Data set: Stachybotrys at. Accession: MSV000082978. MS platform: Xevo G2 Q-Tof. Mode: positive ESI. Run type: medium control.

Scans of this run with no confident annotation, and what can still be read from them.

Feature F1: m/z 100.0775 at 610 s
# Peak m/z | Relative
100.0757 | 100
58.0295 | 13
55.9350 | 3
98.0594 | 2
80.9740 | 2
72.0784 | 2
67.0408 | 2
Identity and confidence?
Mass differences fit C3H6 to 58.0295. Low-mass fragments fit 58.0295 C2H4NO+. No confident formula. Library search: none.

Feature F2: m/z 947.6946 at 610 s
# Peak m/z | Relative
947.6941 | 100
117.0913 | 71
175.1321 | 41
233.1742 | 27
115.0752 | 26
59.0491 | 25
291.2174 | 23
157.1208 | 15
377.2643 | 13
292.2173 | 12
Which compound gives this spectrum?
Low-mass fragments fit 117.0913 C6H13O2+, 59.0491 C3H7O+. No confident formula. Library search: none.

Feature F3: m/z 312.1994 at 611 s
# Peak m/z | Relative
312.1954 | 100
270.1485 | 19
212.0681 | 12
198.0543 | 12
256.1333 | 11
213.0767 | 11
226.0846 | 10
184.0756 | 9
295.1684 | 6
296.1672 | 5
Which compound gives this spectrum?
Mass differences fit NH3 to 295.1684, C3H6 to 270.1485, C4H8 to 256.1333. No confident formula. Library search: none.

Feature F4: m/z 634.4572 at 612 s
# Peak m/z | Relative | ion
634.4521 | 100 | C33H64NO10+ (precursor)
617.4247 | 41 | C33H61O10+ (NH3 lost)
618.4260 | 20 | 
133.0861 | 16 | C6H13O3+
121.0645 | 11 | C8H9O+
247.2047 | 11 | C17H27O+
291.2307 | 10 | C19H31O2+
89.0600 | 9 | C4H9O2+
530.3575 | 6 | C32H50O6+•
491.2841 | 5 | C24H43O10+
Best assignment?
[M+NH4]+ of C33H60O10; best candidate, uncertain: Nonoxynol-9, CCCCCCCCCc1ccc(OCCOCCOCCOCCOCCOCCOCCOCCOCCO)cc1. Estimated probability 0.58.
Possible structures for C33H60O10 [M+NH4]+ (probability): Nonoxynol-9, CCCCCCCCCc1ccc(OCCOCCOCCOCCOCCOCCOCCOCCOCCO)cc1 (0.58); not listed (0.42)

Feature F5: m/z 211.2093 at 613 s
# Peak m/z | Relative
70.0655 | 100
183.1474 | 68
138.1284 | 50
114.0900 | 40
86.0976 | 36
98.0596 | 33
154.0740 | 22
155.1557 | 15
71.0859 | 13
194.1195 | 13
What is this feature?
No confident formula. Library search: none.

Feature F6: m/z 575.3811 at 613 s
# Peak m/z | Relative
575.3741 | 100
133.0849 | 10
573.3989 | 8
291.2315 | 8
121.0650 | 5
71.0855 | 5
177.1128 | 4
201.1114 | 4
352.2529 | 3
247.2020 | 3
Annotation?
Low-mass fragments fit 121.0650 C8H9O+, 71.0855 C5H11+. No confident formula. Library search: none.

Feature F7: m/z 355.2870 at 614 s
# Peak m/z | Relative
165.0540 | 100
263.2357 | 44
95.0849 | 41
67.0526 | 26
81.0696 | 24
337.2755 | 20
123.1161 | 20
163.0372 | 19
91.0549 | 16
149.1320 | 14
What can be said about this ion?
Low-mass fragments fit 149.1320 C11H17+, 123.1161 C9H15+, 95.0849 C7H11+, 91.0549 C7H7+, 81.0696 C6H9+. Possible markers: 91.0549 (benzyl or tropylium). No confident formula. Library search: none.

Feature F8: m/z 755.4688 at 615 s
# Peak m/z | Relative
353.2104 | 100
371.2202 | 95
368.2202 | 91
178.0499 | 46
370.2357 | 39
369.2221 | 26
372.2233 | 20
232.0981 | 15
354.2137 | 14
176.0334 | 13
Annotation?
No confident formula. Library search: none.

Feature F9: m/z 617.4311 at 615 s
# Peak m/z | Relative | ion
617.4233 | 100 | C33H61O10+ (precursor)
133.0852 | 44 | C6H13O3+
89.0598 | 43 | C4H9O2+
227.2015 | 43 | C14H27O2+
109.1006 | 29 | C8H13+
228.2043 | 27 | 
291.2328 | 24 | C19H31O2+
311.2553 | 23 | C19H35O3+
177.1107 | 22 | C8H17O4+
71.0846 | 20 | C5H11+
What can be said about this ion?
[M+H]+ of C33H60O10, probably Nonoxynol-9, CCCCCCCCCc1ccc(OCCOCCOCCOCCOCCOCCOCCOCCOCCO)cc1. Estimated probability 0.78.
Possible structures for C33H60O10 [M+H]+ (probability): Nonoxynol-9, CCCCCCCCCc1ccc(OCCOCCOCCOCCOCCOCCOCCOCCOCCO)cc1 (0.78); CCC(C)CCC(CC)c1ccc(OCCOCCOCCOCCOCCOCCOCCOCCOCCO)cc1 (0.05); CCCCCCCCCc1ccccc1OCCOCCOCCOCCOCCOCCOCCOCCOCCO (0.03); not listed (0.14)

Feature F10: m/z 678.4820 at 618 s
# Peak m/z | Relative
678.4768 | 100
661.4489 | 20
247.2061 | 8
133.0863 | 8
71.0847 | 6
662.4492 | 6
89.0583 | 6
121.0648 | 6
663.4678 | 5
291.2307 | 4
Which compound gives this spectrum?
Mass differences fit NH3 to 661.4489. Low-mass fragments fit 133.0863 C6H13O3+, 71.0847 C5H11+. Possible markers: 133.0863 (polyethylene glycol unit). No confident formula. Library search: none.

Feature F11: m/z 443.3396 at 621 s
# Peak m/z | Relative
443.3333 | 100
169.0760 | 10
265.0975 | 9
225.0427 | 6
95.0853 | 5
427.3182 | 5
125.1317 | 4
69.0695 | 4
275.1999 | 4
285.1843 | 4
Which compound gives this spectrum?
Low-mass fragments fit 125.1317 C9H17+, 95.0853 C7H11+, 69.0695 C5H9+. No confident formula. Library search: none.

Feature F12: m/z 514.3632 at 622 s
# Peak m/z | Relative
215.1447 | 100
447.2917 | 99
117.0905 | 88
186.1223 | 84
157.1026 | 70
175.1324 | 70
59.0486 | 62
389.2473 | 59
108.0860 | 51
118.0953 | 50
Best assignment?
Low-mass fragments fit 59.0486 C3H7O+. No confident formula. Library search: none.

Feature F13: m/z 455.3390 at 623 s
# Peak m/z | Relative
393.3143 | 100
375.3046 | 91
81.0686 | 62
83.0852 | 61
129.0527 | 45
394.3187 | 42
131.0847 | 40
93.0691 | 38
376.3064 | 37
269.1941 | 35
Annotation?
Low-mass fragments fit 131.0847 C10H11+, 93.0691 C7H9+, 83.0852 C6H11+. No confident formula. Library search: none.

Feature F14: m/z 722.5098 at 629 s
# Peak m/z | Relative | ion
722.5017 | 100 | C37H72NO12+ (precursor)
247.2059 | 10 | C17H27O+
133.0859 | 10 | C6H13O3+
89.0580 | 7 | 
291.2343 | 7 | 
705.4927 | 6 | 
706.4845 | 6 | 
165.0929 | 5 | 
85.1004 | 5 | C6H13+
369.2496 | 5 | 
Identity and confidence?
Ion formula probably C37H72NO12+. Estimated probability 0.83.

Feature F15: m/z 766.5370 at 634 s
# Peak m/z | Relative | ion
766.5305 | 100 | C39H76NO13+ (precursor)
247.2047 | 15 | C17H27O+
291.2302 | 14 | C19H31O2+
133.0861 | 13 | C6H13O3+
89.0590 | 8 | C4H9O2+
763.5225 | 6 | 
337.2734 | 5 | C21H37O3+
101.0577 | 5 | 
609.3255 | 5 | 
341.2608 | 5 | 
Which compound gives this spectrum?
Ion formula probably C39H76NO13+. Estimated probability 0.81.
